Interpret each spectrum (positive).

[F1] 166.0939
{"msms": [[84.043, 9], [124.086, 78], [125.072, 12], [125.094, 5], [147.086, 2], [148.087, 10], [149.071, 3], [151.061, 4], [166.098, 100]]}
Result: Best ion formula, uncertain: C10H13O2+. What was isolated is the M+1 isotope of that ion. Retention 562 s.

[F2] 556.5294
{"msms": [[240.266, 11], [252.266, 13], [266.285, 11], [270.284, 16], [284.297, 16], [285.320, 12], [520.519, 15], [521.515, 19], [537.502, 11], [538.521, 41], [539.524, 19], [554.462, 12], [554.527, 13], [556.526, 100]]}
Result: Likely formula C34H69NO4 ([M+H]+, ion C34H70NO4+). Retention 562 s.

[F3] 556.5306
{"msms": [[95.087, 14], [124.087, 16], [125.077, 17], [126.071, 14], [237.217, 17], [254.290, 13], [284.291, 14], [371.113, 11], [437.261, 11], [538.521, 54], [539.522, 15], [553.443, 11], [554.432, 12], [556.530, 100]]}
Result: Best ion formula, uncertain: C34H70NO4+. Retention 566 s.

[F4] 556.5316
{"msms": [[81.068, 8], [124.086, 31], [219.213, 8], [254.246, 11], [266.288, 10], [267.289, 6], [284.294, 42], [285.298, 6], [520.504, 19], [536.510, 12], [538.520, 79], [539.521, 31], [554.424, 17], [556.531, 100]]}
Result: Main product ions: 538.520 C34H68NO3+, 284.294 C18H38NO+. Best ion formula, uncertain: C34H70NO4+. Retention 567 s.

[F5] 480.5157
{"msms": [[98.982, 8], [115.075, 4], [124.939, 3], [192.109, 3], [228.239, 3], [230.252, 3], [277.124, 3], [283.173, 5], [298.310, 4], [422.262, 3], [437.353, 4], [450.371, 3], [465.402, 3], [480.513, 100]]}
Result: Best ion formula, uncertain: C32H66NO+. A better scan would help confirm this. Retention 567 s.

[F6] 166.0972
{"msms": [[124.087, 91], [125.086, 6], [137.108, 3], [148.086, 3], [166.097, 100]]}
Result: Likely formula C8H11N3O ([M+H]+, ion C8H12N3O+). A better scan would help confirm this. Retention 567 s.

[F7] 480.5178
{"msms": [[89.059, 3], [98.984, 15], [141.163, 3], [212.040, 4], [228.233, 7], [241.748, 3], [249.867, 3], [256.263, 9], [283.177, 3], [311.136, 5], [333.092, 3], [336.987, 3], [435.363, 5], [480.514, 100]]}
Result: Small ions: 89.059 C4H9O2+. Possible markers: 89.059 (polyethylene glycol unit). Retention 568 s.

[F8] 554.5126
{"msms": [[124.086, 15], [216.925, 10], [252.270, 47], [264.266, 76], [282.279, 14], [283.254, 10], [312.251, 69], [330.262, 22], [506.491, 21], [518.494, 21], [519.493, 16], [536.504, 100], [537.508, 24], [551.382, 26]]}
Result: Composition C34H68NO4+; not identified further. A better scan would help confirm this. Retention 572 s.

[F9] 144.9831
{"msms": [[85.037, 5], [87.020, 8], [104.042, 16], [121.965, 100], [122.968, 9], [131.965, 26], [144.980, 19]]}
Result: Composition C5H2N2NaS+; not identified further. A better scan would help confirm this. Much of the strong signal is not assigned to this ion. Retention 577 s.

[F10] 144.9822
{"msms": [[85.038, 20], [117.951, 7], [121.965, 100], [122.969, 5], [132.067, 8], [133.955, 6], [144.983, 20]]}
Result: Likely inorganic or metal-containing ion. Retention 578 s.

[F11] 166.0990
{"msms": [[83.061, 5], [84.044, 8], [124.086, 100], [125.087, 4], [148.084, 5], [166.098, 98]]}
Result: Unassigned. Retention 580 s.

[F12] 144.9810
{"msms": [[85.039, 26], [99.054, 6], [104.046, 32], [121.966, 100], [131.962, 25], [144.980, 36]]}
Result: Best ion formula, uncertain: C2H7ClO3P+. A better scan would help confirm this. Much of the strong signal is not assigned to this ion. Retention 580 s.

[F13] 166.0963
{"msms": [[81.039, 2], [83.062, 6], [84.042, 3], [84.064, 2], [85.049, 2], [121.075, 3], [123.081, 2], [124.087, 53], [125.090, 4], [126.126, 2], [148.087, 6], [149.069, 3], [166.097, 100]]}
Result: Fragment formulas: 148.087 C8H10N3+, 124.087 C6H10N3+. Likely formula C8H11N3O ([M+H]+, ion C8H12N3O+). Retention 580 s.
Chance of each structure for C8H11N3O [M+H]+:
CC(=O)Nc1ccc(C)c(N)n1 (in silico) (0.08)
CC(=O)Nc1cc(C)cc(N)n1 (in silico) (0.04)
CC(=O)Nc1nc(N)ccc1C (in silico) (0.03)
other (0.85)

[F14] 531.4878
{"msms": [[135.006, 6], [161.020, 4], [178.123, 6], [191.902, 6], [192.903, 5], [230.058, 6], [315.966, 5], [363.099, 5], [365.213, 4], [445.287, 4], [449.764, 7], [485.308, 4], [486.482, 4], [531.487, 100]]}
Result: Best ion formula, uncertain: C32H64N2NaO2+. This ion alone may not settle the call. Retention 583 s.

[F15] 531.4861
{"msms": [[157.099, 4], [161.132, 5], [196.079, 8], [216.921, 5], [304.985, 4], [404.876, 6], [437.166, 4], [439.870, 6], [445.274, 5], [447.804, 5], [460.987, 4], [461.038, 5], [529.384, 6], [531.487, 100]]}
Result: Composition C32H64N2NaO2+; not identified further. This ion alone may not settle the call. Retention 584 s.

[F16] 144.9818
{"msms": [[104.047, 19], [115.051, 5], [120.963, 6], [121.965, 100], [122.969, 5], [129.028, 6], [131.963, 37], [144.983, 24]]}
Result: Likely inorganic or metal-containing ion. Retention 585 s.

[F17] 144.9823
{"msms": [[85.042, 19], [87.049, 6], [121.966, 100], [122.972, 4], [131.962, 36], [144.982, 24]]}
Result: Best ion formula, uncertain: C5H2N2NaS+. A better scan would help confirm this. Much of the strong signal is not assigned to this ion. Retention 586 s.

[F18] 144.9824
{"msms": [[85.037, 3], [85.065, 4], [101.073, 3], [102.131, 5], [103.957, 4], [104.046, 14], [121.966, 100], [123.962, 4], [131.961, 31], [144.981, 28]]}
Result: Best ion formula, uncertain: C5H2N2NaS+. A better scan would help confirm this. Much of the strong signal is not assigned to this ion. Retention 587 s.

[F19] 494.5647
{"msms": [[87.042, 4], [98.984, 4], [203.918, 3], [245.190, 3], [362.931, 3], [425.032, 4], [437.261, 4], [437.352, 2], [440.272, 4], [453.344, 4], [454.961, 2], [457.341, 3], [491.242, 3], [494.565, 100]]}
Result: Best ion formula, uncertain: C34H72N+. A better scan would help confirm this. Retention 590 s.

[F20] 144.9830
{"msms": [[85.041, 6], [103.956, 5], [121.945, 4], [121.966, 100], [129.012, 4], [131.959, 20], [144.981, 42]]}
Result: Likely inorganic or metal-containing ion. Retention 591 s.

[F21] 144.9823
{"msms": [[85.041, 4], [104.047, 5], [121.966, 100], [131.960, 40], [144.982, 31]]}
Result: Best ion formula, uncertain: C2H7ClO3P+. A better scan would help confirm this. Much of the strong signal is not assigned to this ion. Retention 592 s.

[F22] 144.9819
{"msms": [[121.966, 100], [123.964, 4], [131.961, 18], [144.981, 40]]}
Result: Likely inorganic or metal-containing ion. Retention 593 s.

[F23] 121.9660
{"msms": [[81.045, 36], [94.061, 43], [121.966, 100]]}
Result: Likely inorganic or metal-containing ion. A better scan would help confirm this. Retention 593 s.

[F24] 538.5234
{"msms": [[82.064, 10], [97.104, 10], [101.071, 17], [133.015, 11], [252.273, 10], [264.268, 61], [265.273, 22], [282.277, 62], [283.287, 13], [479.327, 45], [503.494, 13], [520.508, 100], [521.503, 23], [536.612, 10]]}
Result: Small ions: 101.071 C4H9N2O+, 82.064 C5H8N+. Retention 593 s.

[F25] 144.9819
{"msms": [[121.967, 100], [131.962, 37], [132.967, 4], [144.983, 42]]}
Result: Best ion formula, uncertain: C2H7ClO3P+. A better scan would help confirm this. Much of the strong signal is not assigned to this ion. Retention 594 s.

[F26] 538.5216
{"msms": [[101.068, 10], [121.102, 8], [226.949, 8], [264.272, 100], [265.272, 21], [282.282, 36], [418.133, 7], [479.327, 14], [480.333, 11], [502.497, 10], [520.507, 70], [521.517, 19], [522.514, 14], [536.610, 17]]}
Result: Composition C34H68NO3+; not identified further. A better scan would help confirm this. Much of the strong signal is not assigned to this ion. Retention 595 s.

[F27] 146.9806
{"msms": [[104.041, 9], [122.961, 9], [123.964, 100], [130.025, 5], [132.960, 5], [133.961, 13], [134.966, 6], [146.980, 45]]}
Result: Likely inorganic or metal-containing ion. Retention 596 s.

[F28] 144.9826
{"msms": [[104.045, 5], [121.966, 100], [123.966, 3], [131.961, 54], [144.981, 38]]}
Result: Likely inorganic or metal-containing ion. Retention 598 s.

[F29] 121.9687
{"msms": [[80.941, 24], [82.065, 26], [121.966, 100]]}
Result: Likely inorganic or metal-containing ion. A better scan would help confirm this. Retention 599 s.

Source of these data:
Sample origin: Homo sapiens
Acquired on: maXis
Study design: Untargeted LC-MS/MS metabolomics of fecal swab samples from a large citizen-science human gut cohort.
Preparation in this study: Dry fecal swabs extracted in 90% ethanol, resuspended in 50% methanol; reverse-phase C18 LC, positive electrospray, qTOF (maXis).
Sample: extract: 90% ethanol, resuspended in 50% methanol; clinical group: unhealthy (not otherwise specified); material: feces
Data set: AmericanGut3K dataset
MassIVE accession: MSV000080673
